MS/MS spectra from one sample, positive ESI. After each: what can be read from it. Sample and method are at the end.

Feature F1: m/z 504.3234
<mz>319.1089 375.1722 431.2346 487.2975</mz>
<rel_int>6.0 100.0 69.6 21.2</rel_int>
<label>"C17H20O4P+ (C12H27N lost)" "C21H28O4P+ (C8H19N lost)" "C25H36O4P+ (C4H11N lost)" "C29H44O4P+ (NH3 lost)"</label>
Result: Tentative composition C29H47NO4P+. (p = 0.59). Retention 5.2 min.
Structure candidates for C29H43O4P [M+NH4]+, most likely first: CC(C)(C)c1cc2c(c(C(C)(C)C)c1)OP(=O)(O)Oc1c(cc(C(C)(C)C)cc1C(C)(C)C)C2 0.47; not listed 0.53

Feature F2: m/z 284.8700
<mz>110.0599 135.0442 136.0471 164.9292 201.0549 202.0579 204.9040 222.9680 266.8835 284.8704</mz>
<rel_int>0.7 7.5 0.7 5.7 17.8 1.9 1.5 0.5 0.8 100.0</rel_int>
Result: Reads as inorganic or metal-containing ion. This scan alone may not settle the call. (p = 0.78). Retention 4.1 min.

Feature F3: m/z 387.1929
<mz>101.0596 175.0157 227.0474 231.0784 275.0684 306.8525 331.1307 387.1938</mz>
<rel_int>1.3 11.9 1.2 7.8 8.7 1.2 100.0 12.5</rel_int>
<label>"" "" "" "" "" "" "C18H15N6O+ (C4H8 lost)" "C22H23N6O+ precursor"</label>
Result: Tentative composition C22H23N6O+. Possibly formed in the source. (p = 0.69). Retention 4.6 min.

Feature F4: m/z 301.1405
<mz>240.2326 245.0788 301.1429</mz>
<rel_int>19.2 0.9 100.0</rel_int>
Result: Composition C16H22NaO4+; not identified further. Another ion of the same compound would help confirm this. Retention 4.7 min.

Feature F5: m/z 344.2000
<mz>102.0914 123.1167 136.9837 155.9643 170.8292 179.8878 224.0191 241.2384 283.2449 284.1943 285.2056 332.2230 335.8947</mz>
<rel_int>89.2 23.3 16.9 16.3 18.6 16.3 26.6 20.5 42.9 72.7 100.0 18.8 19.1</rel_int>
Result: Fragments with one fitting formula: 123.1167 C9H15+, 102.0914 C5H12NO+. Retention 3.9 min.

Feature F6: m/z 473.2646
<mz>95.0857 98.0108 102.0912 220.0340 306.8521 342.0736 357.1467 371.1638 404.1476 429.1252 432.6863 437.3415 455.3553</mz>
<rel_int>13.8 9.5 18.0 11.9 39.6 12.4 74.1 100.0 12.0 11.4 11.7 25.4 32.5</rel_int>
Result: Fragments with one fitting formula: 102.0912 C5H12NO+, 95.0857 C7H11+. Retention 4.3 min.

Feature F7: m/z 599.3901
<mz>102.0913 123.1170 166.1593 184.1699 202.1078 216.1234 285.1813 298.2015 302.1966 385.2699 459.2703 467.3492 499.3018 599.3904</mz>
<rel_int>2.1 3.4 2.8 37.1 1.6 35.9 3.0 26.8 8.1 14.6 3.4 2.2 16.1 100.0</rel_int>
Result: Candidate ion formulas, none certain: C31H55N2O9+, score 0.28. Fragments with one fitting formula: 166.1593 C11H20N+, 123.1170 C9H15+, 102.0913 C5H12NO+. Retention 4.5 min.

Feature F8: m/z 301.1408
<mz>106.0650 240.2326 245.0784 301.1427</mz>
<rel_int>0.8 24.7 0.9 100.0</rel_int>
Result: Tentative composition C16H22NaO4+. Retention 4.2 min.

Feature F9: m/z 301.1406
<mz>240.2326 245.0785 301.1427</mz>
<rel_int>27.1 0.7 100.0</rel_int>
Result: Composition C16H22NaO4+; not identified further. Another ion of the same compound would help confirm this. Retention 5.0 min.

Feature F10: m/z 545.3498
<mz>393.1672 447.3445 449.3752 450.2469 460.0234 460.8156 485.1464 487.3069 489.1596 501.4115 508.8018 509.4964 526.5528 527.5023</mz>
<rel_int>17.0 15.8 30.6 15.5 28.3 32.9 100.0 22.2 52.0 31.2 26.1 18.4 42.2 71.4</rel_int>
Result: Tentative composition C31H50N2O4P+. Another ion of the same compound would help confirm this. Some main peaks are unassigned, so the spectrum may be mixed. Retention 5.2 min.

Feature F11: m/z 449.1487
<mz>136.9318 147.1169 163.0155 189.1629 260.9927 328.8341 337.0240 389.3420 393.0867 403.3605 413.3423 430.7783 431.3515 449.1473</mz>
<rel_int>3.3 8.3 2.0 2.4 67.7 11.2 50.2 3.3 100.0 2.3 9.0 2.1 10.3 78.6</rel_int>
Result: Candidate ion formulas, none certain: C19H31O8P2+, score 0.30; C20H25N4O6S+, score 0.23. Losses from the precursor: C4H8 to 393.0867. Fragments with one fitting formula: 147.1169 C11H15+. Retention 5.2 min.

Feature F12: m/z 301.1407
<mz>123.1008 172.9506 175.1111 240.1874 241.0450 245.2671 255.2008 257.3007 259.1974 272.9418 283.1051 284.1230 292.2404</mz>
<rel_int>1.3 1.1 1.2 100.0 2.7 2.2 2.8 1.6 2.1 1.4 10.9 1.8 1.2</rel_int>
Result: Composition C16H22NaO4+; not identified further. Another ion of the same compound would help confirm this. Some main peaks are unassigned, so the spectrum may be mixed. Retention 4.9 min.

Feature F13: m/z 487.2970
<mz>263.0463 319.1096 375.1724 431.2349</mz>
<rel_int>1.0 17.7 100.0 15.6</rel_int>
<label>"" "C17H20O4P+ (C12H24 lost)" "C21H28O4P+ (C8H16 lost)" "C25H36O4P+ (C4H8 lost)"</label>
Result: [M+H]+ of C29H43O4P; best candidate, uncertain: CC(C)(C)c1cc2c(c(C(C)(C)C)c1)OP(=O)(O)Oc1c(cc(C(C)(C)C)cc1C(C)(C)C)C2. Likely class: Organic phosphoric acids and derivatives. (p = 0.54). Retention 5.2 min.
Structure candidates for C29H43O4P [M+H]+, most likely first: CC(C)(C)c1cc2c(c(C(C)(C)C)c1)OP(=O)(O)Oc1c(cc(C(C)(C)C)cc1C(C)(C)C)C2 0.54; CC(C)(C)c1ccc2c(C(C)(C)C)c1Cc1c(C(C)(C)C)ccc(c1C(C)(C)C)OP(=O)(O)O2 0.04; COP1(=O)Oc2c(cc(C(C)(C)C)cc2C(C)(C)C)-c2cc(C(C)(C)C)cc(C(C)(C)C)c2O1 0.04; CC(C)(C)c1cc2c(c(C(C)(C)C)c1)Cc1c(cc(C(C)(C)C)cc1C(C)(C)C)OP(=O)(O)O2 0.04; not listed 0.34

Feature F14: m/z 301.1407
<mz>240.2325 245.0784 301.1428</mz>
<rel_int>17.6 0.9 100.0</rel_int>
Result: Composition C16H22NaO4+; not identified further. Another ion of the same compound would help confirm this. Retention 4.9 min.

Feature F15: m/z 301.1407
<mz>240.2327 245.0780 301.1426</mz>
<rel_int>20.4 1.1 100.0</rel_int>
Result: Composition C16H22NaO4+; not identified further. Another ion of the same compound would help confirm this. Retention 5.2 min.

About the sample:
Mass spectrometer: LTQ Velos ETD
This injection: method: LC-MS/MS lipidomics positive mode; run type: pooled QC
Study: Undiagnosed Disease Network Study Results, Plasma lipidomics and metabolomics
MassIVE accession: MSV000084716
